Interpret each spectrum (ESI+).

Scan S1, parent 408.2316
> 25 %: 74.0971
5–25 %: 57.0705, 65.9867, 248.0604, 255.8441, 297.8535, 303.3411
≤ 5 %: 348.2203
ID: Small ions: 74.0971 C4H12N+, 57.0705 C4H9+. tR 8.6 min.

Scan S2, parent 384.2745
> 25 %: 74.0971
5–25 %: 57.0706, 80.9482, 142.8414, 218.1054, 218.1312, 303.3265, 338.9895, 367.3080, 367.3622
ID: Best ion formula, uncertain: C21H38NO5+. A better scan would help confirm this. Estimated probability 0.79. tR 8.6 min.
Assigned peaks: 57.0706 C4H9+; 74.0971 C4H12N+

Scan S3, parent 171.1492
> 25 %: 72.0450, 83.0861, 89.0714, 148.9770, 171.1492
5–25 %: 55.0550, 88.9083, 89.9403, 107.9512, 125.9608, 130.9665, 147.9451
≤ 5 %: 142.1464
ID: Ion C9H19N2O+, likely [M+H]+ of C9H18N2O; structure open. Estimated probability 0.87. tR 8.6 min.
Ranked candidates for C9H18N2O [M+H]+: 3-Cyclohexyl-1,1-dimethylurea, CN(C)C(=O)NC1CCCCC1, p=0.49; something else, p=0.51
Assigned peaks: 55.0550 C4H7+ (C5H12N2O lost); 72.0450 C3H6NO+ (C6H13N lost); 83.0861 C6H11+ (C3H8N2O lost); 89.0714 C3H9N2O+ (C6H10 lost); 171.1492 C9H19N2O+ (precursor)

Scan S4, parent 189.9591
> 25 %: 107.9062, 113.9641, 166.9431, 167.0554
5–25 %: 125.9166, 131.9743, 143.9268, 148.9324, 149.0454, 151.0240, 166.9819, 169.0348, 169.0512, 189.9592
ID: Reads as inorganic or metal-containing ion. Estimated probability 0.80. tR 8.6 min.

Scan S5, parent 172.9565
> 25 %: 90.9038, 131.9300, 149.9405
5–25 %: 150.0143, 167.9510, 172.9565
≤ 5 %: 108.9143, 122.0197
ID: Reads as inorganic or metal-containing ion. Estimated probability 0.80. tR 8.7 min.

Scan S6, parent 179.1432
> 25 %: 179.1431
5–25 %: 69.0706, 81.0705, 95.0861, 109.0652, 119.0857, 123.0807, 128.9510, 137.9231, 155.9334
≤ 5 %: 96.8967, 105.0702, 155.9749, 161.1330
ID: Ion C12H19O+, likely [M+H]+ of C12H18O; structure open. Estimated probability 0.83. tR 8.7 min.
Assigned peaks: 69.0706 C5H9+ (C7H10O lost); 81.0705 C6H9+ (C6H10O lost); 95.0861 C7H11+ (C5H8O lost); 105.0702 C8H9+ (C4H10O lost); 109.0652 C7H9O+ (C5H10 lost); 119.0857 C9H11+ (C3H8O lost); 123.0807 C8H11O+ (C4H8 lost); 161.1330 C12H17+ (H2O lost); 179.1431 C12H19O+ (precursor)

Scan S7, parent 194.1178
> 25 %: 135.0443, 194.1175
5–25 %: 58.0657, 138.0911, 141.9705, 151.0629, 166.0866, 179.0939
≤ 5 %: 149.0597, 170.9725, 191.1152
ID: Tentatively (4-carboxyphenyl)methyl-trimethylazanium, C[N+](C)(C)Cc1ccc(C(=O)O)cc1 (C11H16NO2, [M]+). Estimated probability 0.54. tR 8.8 min.
Ranked candidates for C11H16NO2 [M]+: (4-carboxyphenyl)methyl-trimethylazanium, C[N+](C)(C)Cc1ccc(C(=O)O)cc1, p=0.54; (3-carboxyphenyl)methyl-trimethylazanium, C[N+](C)(C)Cc1cccc(C(=O)O)c1, p=0.06; something else, p=0.40
Assigned peaks: 58.0657 C3H8N+ (C8H8O2 lost); 135.0443 C8H7O2+ (C3H9N lost); 138.0911 C8H12NO+ (C3H4O lost); 149.0597 C9H9O2+ (C2H7N lost); 166.0866 C9H12NO2+ (C2H4 lost); 179.0939 C10H13NO2+•; 194.1175 C11H16NO2+ (precursor)

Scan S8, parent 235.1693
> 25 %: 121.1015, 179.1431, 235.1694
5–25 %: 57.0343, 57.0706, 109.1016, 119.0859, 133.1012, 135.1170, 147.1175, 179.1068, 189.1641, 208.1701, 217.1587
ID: Ion C15H23O2+, likely [M+H]+ of C15H22O2; structure open. Estimated probability 0.89. tR 8.8 min.
Assigned peaks: 57.0343 C3H5O+ (C12H18O lost); 57.0706 C4H9+ (C11H14O2 lost); 109.1016 C8H13+ (C7H10O2 lost); 119.0859 C9H11+ (C6H12O2 lost); 121.1015 C9H13+ (C6H10O2 lost); 133.1012 C10H13+ (C5H10O2 lost); 135.1170 C10H15+ (C5H8O2 lost); 147.1175 C11H15+ (C4H8O2 lost); 179.1068 C11H15O2+ (C4H8 lost); 179.1431 C12H19O+ (C3H4O lost); 189.1641 C14H21+ (CH2O2 lost); 217.1587 C15H21O+ (H2O lost); 235.1694 C15H23O2+ (precursor)

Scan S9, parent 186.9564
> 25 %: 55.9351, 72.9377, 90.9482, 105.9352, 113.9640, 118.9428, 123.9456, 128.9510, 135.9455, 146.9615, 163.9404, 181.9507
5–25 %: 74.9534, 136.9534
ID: Reads as inorganic or metal-containing ion. Estimated probability 0.80. tR 8.9 min.

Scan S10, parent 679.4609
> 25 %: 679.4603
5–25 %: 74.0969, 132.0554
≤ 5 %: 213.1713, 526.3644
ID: Ion formula C33H68NaO12+; adduct and structure open. This ion alone may not settle the call. tR 8.9 min.

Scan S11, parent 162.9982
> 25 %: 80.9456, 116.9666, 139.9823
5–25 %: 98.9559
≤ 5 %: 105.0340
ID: Reads as inorganic or metal-containing ion. Estimated probability 0.80. tR 8.9 min.

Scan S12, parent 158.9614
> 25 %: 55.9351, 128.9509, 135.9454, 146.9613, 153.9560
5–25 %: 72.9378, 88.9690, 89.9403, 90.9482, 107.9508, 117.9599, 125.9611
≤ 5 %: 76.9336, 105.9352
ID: Reads as inorganic or metal-containing ion. Estimated probability 0.80. tR 8.9 min.

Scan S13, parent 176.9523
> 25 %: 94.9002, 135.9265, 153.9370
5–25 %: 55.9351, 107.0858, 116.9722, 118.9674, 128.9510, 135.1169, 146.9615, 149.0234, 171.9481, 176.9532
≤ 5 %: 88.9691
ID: Reads as inorganic or metal-containing ion. Estimated probability 0.80. tR 9.0 min.

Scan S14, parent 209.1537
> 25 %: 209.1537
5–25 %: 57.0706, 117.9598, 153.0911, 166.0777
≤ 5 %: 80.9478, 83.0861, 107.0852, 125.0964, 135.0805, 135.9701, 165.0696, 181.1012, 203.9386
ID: Ion formula C13H21O2+; adduct and structure open. A better scan would help confirm this. Estimated probability 0.98. tR 9.0 min.
Assigned peaks: 57.0706 C4H9+ (C9H12O2 lost); 83.0861 C6H11+ (C7H10O2 lost); 107.0852 C8H11+ (C5H10O2 lost); 125.0964 C8H13O+ (C5H8O lost); 135.0805 C9H11O+ (C4H10O lost); 153.0911 C9H13O2+ (C4H8 lost); 209.1537 C13H21O2+ (precursor)

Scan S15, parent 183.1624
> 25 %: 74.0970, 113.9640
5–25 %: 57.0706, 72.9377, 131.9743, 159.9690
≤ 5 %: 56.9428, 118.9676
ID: Small ions: 74.0970 C4H12N+. tR 9.0 min.

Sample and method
Source given for the study: environmental samples
Instrument: Q Exactive HF
Preparation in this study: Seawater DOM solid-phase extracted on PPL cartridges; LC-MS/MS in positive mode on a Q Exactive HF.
This injection: method: LC-MS/MS positive mode, Q Exactive HF; setting: incubation experiment E2; extract: PPL solid-phase extraction; material: seawater dissolved organic matter
Data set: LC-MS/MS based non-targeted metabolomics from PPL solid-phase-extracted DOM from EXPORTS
